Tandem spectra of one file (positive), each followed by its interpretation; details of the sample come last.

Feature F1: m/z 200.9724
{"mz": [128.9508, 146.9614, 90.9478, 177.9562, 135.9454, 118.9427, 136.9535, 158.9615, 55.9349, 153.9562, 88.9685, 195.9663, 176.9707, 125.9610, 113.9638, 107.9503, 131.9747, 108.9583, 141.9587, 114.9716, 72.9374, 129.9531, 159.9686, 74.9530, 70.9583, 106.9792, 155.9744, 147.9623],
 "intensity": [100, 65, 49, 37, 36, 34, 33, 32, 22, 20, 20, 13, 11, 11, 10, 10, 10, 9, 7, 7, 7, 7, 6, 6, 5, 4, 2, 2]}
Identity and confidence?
Likely inorganic or metal-containing ion. RT 5.7 min.

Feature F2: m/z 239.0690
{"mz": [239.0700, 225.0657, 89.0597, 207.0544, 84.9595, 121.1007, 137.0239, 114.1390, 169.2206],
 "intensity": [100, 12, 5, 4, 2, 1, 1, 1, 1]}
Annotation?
Formula: undetermined. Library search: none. RT 5.7 min.

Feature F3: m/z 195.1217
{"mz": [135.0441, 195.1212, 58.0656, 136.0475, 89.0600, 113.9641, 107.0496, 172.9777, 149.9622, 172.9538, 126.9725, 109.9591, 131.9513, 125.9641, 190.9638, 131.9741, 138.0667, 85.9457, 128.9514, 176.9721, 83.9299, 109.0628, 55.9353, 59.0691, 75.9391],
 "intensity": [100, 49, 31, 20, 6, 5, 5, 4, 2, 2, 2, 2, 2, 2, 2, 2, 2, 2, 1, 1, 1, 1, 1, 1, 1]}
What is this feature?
[M]+ of C11H16NO2; best candidate, uncertain: (4-carboxyphenyl)methyl-trimethylazanium, C[N+](C)(C)Cc1ccc(C(=O)O)cc1. The selected precursor is its M+1 isotope peak. RT 4.8 min.

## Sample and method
Acquired on: Q-Exactive plus
Study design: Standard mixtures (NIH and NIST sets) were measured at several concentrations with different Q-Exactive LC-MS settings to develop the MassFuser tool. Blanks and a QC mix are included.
Dose: concentration level 3
Run type: standard
Material: NIH standard mixture
Method: MS1 resolution 17K, TOP4
Project: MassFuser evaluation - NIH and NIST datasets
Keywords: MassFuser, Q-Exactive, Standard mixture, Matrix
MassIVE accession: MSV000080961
